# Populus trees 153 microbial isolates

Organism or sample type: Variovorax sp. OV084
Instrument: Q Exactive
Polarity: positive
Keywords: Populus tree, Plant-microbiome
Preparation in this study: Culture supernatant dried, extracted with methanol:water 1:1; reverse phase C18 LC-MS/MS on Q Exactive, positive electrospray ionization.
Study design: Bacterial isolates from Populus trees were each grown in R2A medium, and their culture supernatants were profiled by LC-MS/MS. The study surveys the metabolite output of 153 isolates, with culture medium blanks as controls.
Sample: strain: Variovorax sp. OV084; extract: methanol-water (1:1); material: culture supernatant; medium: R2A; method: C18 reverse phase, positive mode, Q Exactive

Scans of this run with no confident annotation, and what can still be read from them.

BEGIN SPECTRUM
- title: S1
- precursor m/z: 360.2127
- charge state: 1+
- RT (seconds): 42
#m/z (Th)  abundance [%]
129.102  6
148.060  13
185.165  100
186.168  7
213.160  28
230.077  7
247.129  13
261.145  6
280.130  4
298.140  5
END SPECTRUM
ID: Likely formula C16H29N3O6 ([M+H]+, ion C16H30N3O6+). Class: Polypeptides. Confidence 0.98.
Fragment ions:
298.140 = C13H20N3O5+ (loss of C3H10O)
280.130 = C13H18N3O4+ (loss of C3H12O2)
261.145 = C11H21N2O5+ (loss of C5H9NO)
247.129 = C10H19N2O5+ (loss of C6H11NO)
230.077 = C8H12N3O5+ (loss of C8H18O)
213.160 = C11H21N2O2+ (loss of C5H9NO4)
185.165 = C10H21N2O+ (loss of C6H9NO5)
148.060 = C5H10NO4+
Chance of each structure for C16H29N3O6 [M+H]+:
Leu-Val-Glu, CC(C)CC(N)C(=O)NC(C(=O)NC(CCC(=O)O)C(=O)O)C(C)C (0.07)
Ile-Val-Glu, CCC(C)C(N)C(=O)NC(C(=O)NC(CCC(=O)O)C(=O)O)C(C)C (0.05)
none of these (0.88)

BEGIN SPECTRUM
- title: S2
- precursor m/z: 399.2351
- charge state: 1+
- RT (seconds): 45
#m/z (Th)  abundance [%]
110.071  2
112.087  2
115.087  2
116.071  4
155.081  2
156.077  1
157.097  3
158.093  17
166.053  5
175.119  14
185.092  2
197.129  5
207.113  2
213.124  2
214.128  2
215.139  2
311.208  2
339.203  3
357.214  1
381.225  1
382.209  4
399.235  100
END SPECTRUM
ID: Likely formula C17H30N6O5 ([M+H]+, ion C17H31N6O5+). This scan alone may not settle the call. Confidence 0.92.
Fragment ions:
399.235 = precursor
382.209 = C17H28N5O5+ (loss of NH3)
381.225 = C17H29N6O4+ (loss of H2O)
357.214 = C16H29N4O5+ (loss of CH2N2)
339.203 = C16H27N4O4+ (loss of CH4N2O)
311.208 = C15H27N4O3+ (loss of C2H4N2O2)
215.139 = C10H19N2O3+ (loss of C7H12N4O2)
213.124 = C10H17N2O3+ (loss of C7H14N4O2)
207.113 = C11H15N2O2+ (loss of C6H16N4O3)
197.129 = C10H17N2O2+
185.092 = C8H13N2O3+
175.119 = C6H15N4O2+
166.053 = C11H6N2+•
158.093 = C6H12N3O2+
157.097 = C7H13N2O2+
156.077 = C6H10N3O2+
155.081 = C7H11N2O2+
116.071 = C5H10NO2+
115.087 = C5H11N2O+
112.087 = C5H10N3+
110.071 = C5H8N3+

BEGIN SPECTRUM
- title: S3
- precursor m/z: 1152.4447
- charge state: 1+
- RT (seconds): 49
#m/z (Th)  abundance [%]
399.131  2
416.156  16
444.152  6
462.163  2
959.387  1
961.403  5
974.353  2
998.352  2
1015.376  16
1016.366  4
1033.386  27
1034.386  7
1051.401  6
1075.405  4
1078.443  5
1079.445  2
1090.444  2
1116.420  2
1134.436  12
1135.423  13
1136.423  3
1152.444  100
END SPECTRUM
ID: Losses from the precursor: H2O to 1134.436, C2H2O3 to 1078.443.

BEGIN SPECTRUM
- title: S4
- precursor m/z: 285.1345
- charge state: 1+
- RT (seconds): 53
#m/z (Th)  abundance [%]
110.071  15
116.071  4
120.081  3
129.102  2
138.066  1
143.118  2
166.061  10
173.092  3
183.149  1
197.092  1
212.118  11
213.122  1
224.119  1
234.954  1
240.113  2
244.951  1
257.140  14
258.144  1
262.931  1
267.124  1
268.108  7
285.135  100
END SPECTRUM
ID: [M+H]+ of C15H16N4O2; a weak lead is CYCLO(-HIS-PHE), O=C1NC(Cc2cnc[nH]2)C(=O)NC1Cc1ccccc1 or something close to it. Confidence 0.64.
Fragment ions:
285.135 = precursor
268.108 = C15H14N3O2+ (loss of NH3)
267.124 = C15H15N4O+ (loss of H2O)
257.140 = C14H17N4O+ (loss of CO)
240.113 = C14H14N3O+ (loss of CH3NO)
224.119 = C14H14N3+ (loss of CH3NO2)
212.118 = C13H14N3+ (loss of C2H3NO2)
166.061 = C7H8N3O2+ (loss of C8H9N)
138.066 = C6H8N3O+ (loss of C9H9NO)
120.081 = C8H10N+ (loss of C7H7N3O2)
116.071 = C5H10NO2+ (loss of C10H7N3)
110.071 = C5H8N3+ (loss of C10H9NO2)
Chance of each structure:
CYCLO(-HIS-PHE), O=C1NC(Cc2cnc[nH]2)C(=O)NC1Cc1ccccc1 as [M+H]+ (0.64)
Phe-his, NC(Cc1ccccc1)C(=O)NC(Cc1cnc[nH]1)C(=O)O as [M+H-H2O]+ (0.07)
none of these (0.29)

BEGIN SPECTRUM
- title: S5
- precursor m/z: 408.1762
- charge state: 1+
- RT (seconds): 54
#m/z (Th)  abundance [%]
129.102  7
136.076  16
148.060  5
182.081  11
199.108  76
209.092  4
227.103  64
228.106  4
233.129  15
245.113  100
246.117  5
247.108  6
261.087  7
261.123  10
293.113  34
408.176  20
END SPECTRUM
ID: [M+H]+ of C19H25N3O7; a weak lead is Pro-Glu-Tyr, O=C(O)CCC(NC(=O)C1CCCN1)C(=O)NC(Cc1ccc(O)cc1)C(=O)O or something close to it. Confidence 0.52.
Fragment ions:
408.176 = precursor
293.113 = C14H17N2O5+ (loss of C5H9NO2)
261.123 = C14H17N2O3+ (loss of C5H9NO4)
261.087 = C13H13N2O4+ (loss of C6H13NO3)
247.108 = C13H15N2O3+ (loss of C6H11NO4)
245.113 = C10H17N2O5+ (loss of C9H9NO2)
233.129 = C13H17N2O2+ (loss of C6H9NO5)
227.103 = C10H15N2O4+ (loss of C9H11NO3)
209.092 = C10H13N2O3+ (loss of C9H13NO4)
199.108 = C9H15N2O3+
182.081 = C9H12NO3+
148.060 = C5H10NO4+
136.076 = C8H10NO+
Chance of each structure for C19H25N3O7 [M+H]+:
Pro-Glu-Tyr, O=C(O)CCC(NC(=O)C1CCCN1)C(=O)NC(Cc1ccc(O)cc1)C(=O)O (0.30)
none of these (0.70)

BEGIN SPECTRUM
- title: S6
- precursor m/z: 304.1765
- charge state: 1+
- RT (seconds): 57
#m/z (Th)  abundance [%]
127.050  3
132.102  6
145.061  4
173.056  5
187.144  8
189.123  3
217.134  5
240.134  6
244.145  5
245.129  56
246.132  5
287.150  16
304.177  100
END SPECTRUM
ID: [M+H]+ of C15H21N5O2; a weak lead is N=C(N)NCCCC1NC(=O)C(Cc2ccccc2)NC1=O or something close to it. Confidence 0.63.
Fragment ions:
304.177 = precursor
287.150 = C15H19N4O2+ (loss of NH3)
245.129 = C14H17N2O2+ (loss of CH5N3)
244.145 = C14H18N3O+ (loss of CH4N2O)
217.134 = C13H17N2O+ (loss of C2H5N3O)
187.144 = C9H19N2O2+ (loss of C6H3N3)
132.102 = C6H14NO2+ (loss of C9H8N4)
127.050 = C5H7N2O2+ (loss of C10H15N3)
Chance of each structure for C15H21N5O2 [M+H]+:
N=C(N)NCCCC1NC(=O)C(Cc2ccccc2)NC1=O (0.63)
none of these (0.37)

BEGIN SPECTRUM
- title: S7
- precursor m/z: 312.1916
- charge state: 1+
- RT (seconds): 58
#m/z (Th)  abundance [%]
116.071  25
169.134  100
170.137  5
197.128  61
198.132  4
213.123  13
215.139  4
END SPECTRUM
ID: [M+H]+ of C15H25N3O4; a weak lead is Pro-Val-Pro, CC(C)C(NC(=O)C1CCCN1)C(=O)N1CCCC1C(=O)O or something close to it. Confidence 0.52.
Fragment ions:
215.139 = C10H19N2O3+ (loss of C5H7NO)
213.123 = C10H17N2O3+ (loss of C5H9NO)
197.128 = C10H17N2O2+ (loss of C5H9NO2)
169.134 = C9H17N2O+ (loss of C6H9NO3)
116.071 = C5H10NO2+ (loss of C10H16N2O2)
Chance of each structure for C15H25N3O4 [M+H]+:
Pro-Val-Pro, CC(C)C(NC(=O)C1CCCN1)C(=O)N1CCCC1C(=O)O (0.42)
Val-pro-pro, CC(C)C(N)C(=O)N1CCCC1C(=O)N1CCCC1C(=O)O (0.11)
none of these (0.47)

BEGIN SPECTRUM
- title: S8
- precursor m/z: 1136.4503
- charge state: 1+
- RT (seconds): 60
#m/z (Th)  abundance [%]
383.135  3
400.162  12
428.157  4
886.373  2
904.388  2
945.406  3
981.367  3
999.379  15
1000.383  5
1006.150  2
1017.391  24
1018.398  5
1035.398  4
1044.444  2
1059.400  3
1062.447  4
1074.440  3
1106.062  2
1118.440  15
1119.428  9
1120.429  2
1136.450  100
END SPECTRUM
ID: Losses from the precursor: H2O to 1118.440, C2H2O3 to 1062.447.

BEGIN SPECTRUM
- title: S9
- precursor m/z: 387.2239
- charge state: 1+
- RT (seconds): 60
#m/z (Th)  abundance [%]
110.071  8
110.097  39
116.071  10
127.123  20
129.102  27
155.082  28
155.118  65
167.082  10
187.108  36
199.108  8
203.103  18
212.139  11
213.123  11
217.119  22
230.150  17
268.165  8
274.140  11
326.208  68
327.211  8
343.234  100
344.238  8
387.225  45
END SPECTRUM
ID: Likely formula C17H30N4O6 ([M+H]+, ion C17H31N4O6+). Confidence 0.90.
Fragment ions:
387.225 = precursor
343.234 = C16H31N4O4+ (loss of CO2)
326.208 = C16H28N3O4+ (loss of CH3NO2)
274.140 = C11H20N3O5+ (loss of C6H11NO)
268.165 = C13H22N3O3+ (loss of C4H9NO3)
230.150 = C10H20N3O3+ (loss of C7H11NO3)
217.119 = C9H17N2O4+ (loss of C8H14N2O2)
213.123 = C10H17N2O3+ (loss of C7H14N2O3)
212.139 = C10H18N3O2+ (loss of C7H13NO4)
203.103 = C8H15N2O4+ (loss of C9H16N2O2)
199.108 = C9H15N2O3+ (loss of C8H16N2O3)
187.108 = C8H15N2O3+
167.082 = C8H11N2O2+
155.118 = C8H15N2O+
155.082 = C7H11N2O2+
127.123 = C7H15N2+
116.071 = C5H10NO2+
110.097 = C7H12N+
110.071 = C5H8N3+

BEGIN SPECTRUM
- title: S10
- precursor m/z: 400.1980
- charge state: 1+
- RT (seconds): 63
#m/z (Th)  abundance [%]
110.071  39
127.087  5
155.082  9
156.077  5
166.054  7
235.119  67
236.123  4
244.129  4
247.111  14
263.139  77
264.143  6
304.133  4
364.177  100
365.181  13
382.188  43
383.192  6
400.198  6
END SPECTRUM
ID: [M+H]+ of C20H25N5O4; a weak lead is NC(Cc1cnc[nH]1)C(=O)N1CCCC1C(=O)NC(Cc1ccccc1)C(=O)O or something close to it. Confidence 0.63.
Fragment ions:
400.198 = precursor
382.188 = C20H24N5O3+ (loss of H2O)
364.177 = C20H22N5O2+ (loss of 2 H2O)
263.139 = C14H19N2O3+ (loss of C6H7N3O)
244.129 = C10H18N3O4+ (loss of C10H8N2)
235.119 = C11H15N4O2+ (loss of C9H11NO2)
156.077 = C6H10N3O2+
155.082 = C7H11N2O2+
127.087 = C6H11N2O+
110.071 = C5H8N3+
Chance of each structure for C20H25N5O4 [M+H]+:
NC(Cc1cnc[nH]1)C(=O)N1CCCC1C(=O)NC(Cc1ccccc1)C(=O)O (0.63)
none of these (0.37)

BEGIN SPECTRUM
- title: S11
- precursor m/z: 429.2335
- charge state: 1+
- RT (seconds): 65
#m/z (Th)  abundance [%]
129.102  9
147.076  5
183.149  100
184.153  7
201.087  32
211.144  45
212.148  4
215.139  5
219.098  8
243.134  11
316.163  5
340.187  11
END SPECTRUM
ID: Likely formula C19H32N4O7 ([M+H]+, ion C19H33N4O7+). Confidence 0.73.
Fragment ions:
340.187 = C16H26N3O5+ (loss of C3H7NO2)
243.134 = C11H19N2O4+ (loss of C8H14N2O3)
219.098 = C8H15N2O5+
215.139 = C10H19N2O3+
211.144 = C11H19N2O2+
201.087 = C8H13N2O4+
183.149 = C10H19N2O+
147.076 = C5H11N2O3+

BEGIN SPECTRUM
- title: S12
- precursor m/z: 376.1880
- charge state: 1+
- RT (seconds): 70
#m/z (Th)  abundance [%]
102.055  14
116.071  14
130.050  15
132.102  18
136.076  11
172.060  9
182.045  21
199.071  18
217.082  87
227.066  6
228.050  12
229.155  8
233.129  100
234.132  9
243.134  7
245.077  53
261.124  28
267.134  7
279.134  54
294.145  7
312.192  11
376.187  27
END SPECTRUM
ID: Best ion formula, uncertain: C19H26N3O5+. This scan alone may not settle the call. Confidence 0.69.
Fragment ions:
376.187 = precursor
294.145 = C14H20N3O4+ (loss of C5H6O)
279.134 = C14H19N2O4+ (loss of C5H7NO)
267.134 = C13H19N2O4+ (loss of C6H7NO)
261.124 = C14H17N2O3+ (loss of C5H9NO2)
243.134 = C11H19N2O4+ (loss of C8H7NO)
233.129 = C13H17N2O2+ (loss of C6H9NO3)
229.155 = C11H21N2O3+ (loss of C8H5NO2)
227.066 = C9H11N2O5+ (loss of C10H15N)
217.082 = C8H13N2O5+ (loss of C11H13N)
199.071 = C8H11N2O4+ (loss of C11H15NO)
182.045 = C8H8NO4+ (loss of C11H18N2O)
172.060 = C7H10NO4+
136.076 = C8H10NO+
132.102 = C6H14NO2+
130.050 = C5H8NO3+
116.071 = C5H10NO2+
102.055 = C4H8NO2+

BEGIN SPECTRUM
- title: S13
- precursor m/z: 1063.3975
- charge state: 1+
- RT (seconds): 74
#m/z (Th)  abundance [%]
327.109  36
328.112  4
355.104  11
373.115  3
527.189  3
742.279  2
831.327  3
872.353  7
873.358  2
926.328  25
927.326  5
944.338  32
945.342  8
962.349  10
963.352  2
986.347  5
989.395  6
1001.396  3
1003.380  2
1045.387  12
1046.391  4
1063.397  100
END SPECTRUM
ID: Losses from the precursor: H2O to 1045.387, C2H2O3 to 989.395.

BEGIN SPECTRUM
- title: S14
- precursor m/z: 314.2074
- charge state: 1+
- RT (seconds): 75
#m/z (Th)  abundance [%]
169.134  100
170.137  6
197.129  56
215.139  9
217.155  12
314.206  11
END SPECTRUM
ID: [M+H]+ of C15H27N3O4; probably Pro-Val-Val, CC(C)C(NC(=O)C(NC(=O)C1CCCN1)C(C)C)C(=O)O or a near isomer. Confidence 0.79.
Fragment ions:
314.206 = precursor
217.155 = C10H21N2O3+ (loss of C5H7NO)
215.139 = C10H19N2O3+ (loss of C5H9NO)
197.129 = C10H17N2O2+ (loss of C5H11NO2)
169.134 = C9H17N2O+ (loss of C6H11NO3)
Chance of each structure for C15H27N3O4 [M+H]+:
Pro-Val-Val, CC(C)C(NC(=O)C(NC(=O)C1CCCN1)C(C)C)C(=O)O (0.79)
none of these (0.21)

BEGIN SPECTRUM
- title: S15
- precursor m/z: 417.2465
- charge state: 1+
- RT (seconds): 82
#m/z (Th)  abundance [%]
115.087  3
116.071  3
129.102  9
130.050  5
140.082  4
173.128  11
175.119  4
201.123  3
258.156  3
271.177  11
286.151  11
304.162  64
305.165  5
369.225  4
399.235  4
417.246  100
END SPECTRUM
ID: Best ion formula, uncertain: C17H33N6O6+. Confidence 0.76.
Fragment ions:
417.246 = precursor
399.235 = C17H31N6O5+ (loss of H2O)
369.225 = C16H29N6O4+ (loss of CH4O2)
304.162 = C11H22N5O5+ (loss of C6H11NO)
286.151 = C11H20N5O4+ (loss of C6H13NO2)
271.177 = C12H23N4O3+ (loss of C5H10N2O3)
258.156 = C10H20N5O3+ (loss of C7H13NO3)
201.123 = C9H17N2O3+
175.119 = C6H15N4O2+
173.128 = C8H17N2O2+
140.082 = C6H10N3O+
130.050 = C5H8NO3+
116.071 = C5H10NO2+
115.087 = C5H11N2O+

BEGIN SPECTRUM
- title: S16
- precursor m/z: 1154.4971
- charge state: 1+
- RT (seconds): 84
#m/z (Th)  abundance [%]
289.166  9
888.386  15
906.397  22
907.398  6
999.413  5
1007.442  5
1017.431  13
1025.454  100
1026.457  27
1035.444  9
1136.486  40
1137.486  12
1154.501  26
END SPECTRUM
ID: Losses from the precursor: H2O to 1136.486, C5H7NO3 to 1025.454.

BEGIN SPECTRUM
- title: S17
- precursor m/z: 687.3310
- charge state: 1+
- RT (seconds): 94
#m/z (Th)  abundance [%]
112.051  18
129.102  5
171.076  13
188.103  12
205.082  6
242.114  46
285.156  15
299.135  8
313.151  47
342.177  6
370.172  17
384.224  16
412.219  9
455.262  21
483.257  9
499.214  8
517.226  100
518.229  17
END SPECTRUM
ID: Likely formula C28H46N8O12 ([M+H]+, ion C28H47N8O12+). Confidence 0.73.
Fragment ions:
517.226 = C20H33N6O10+ (loss of C8H14N2O2)
499.214 = C20H31N6O9+ (loss of C8H16N2O3)
299.135 = C12H19N4O5+
285.156 = C12H21N4O4+
242.114 = C10H16N3O4+
205.082 = C7H13N2O5+
188.103 = C7H14N3O3+
171.076 = C7H11N2O3+
112.051 = C4H6N3O+

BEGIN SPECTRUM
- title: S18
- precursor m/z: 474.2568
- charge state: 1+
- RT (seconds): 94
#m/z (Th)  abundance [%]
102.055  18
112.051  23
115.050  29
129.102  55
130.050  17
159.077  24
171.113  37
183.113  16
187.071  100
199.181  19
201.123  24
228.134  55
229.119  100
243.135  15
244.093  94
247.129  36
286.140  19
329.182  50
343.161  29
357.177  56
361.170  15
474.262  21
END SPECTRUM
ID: Best ion formula, uncertain: C20H36N5O8+. Confidence 0.80.
Fragment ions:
474.262 = precursor
357.177 = C15H25N4O6+ (loss of C5H11NO2)
343.161 = C14H23N4O6+ (loss of C6H13NO2)
329.182 = C14H25N4O5+ (loss of C6H11NO3)
286.140 = C12H20N3O5+ (loss of C8H16N2O3)
247.129 = C10H19N2O5+
244.093 = C9H14N3O5+
243.135 = C11H19N2O4+
229.119 = C10H17N2O4+
228.134 = C10H18N3O3+
201.123 = C9H17N2O3+
199.181 = C11H23N2O+
187.071 = C7H11N2O4+
183.113 = C9H15N2O2+
171.113 = C8H15N2O2+
159.077 = C6H11N2O3+
130.050 = C5H8NO3+
115.050 = C4H7N2O2+
112.051 = C4H6N3O+
102.055 = C4H8NO2+

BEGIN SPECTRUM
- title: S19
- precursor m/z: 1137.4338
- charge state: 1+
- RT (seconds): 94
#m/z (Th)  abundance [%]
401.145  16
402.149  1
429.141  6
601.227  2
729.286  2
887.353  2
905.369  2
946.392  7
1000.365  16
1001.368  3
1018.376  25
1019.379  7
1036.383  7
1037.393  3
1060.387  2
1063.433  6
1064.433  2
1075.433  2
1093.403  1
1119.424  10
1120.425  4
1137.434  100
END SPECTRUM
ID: Losses from the precursor: H2O to 1119.424, C2H2O3 to 1063.433.

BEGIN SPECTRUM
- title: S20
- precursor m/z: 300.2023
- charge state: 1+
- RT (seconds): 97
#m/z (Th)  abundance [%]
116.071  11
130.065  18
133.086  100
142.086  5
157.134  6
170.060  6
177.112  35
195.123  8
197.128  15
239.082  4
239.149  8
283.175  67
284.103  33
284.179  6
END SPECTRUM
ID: [M+NH4]+ of C12H26O7; probably Hexaethylene glycol, OCCOCCOCCOCCOCCOCCO or a near isomer. Confidence 0.71.
Fragment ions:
283.175 = C12H27O7+ (loss of NH3)
239.149 = C10H23O6+ (loss of C2H7NO)
195.123 = C8H19O5+ (loss of C4H11NO2)
133.086 = C6H13O3+ (loss of C6H17NO4)
Chance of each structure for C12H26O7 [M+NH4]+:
Hexaethylene glycol, OCCOCCOCCOCCOCCOCCO (0.47)
none of these (0.53)

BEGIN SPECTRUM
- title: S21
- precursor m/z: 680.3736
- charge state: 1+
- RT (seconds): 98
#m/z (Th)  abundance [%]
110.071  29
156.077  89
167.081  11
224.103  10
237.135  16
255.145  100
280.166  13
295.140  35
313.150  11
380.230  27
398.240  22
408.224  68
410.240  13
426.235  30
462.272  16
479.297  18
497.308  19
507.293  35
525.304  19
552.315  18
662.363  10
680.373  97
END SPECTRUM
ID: Likely formula C30H49N9O9 ([M+H]+, ion C30H50N9O9+). Confidence 0.75.
Fragment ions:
680.373 = precursor
662.363 = C30H48N9O8+ (loss of H2O)
525.304 = C24H41N6O7+ (loss of C6H9N3O2)
507.293 = C24H39N6O6+ (loss of C6H11N3O3)
497.308 = C23H41N6O6+ (loss of C7H9N3O3)
295.140 = C13H19N4O4+
280.166 = C14H22N3O3+
255.145 = C11H19N4O3+
237.135 = C11H17N4O2+
224.103 = C10H14N3O3+
167.081 = C8H11N2O2+
156.077 = C6H10N3O2+
110.071 = C5H8N3+

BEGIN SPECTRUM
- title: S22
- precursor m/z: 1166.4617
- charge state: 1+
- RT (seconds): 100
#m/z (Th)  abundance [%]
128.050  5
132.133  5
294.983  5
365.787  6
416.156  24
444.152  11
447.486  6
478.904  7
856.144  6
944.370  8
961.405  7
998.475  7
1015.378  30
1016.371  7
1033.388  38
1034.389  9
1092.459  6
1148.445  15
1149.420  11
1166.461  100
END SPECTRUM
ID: Losses from the precursor: C2H2O3 to 1092.459. By mass alone: 128.050 C9H6N+.
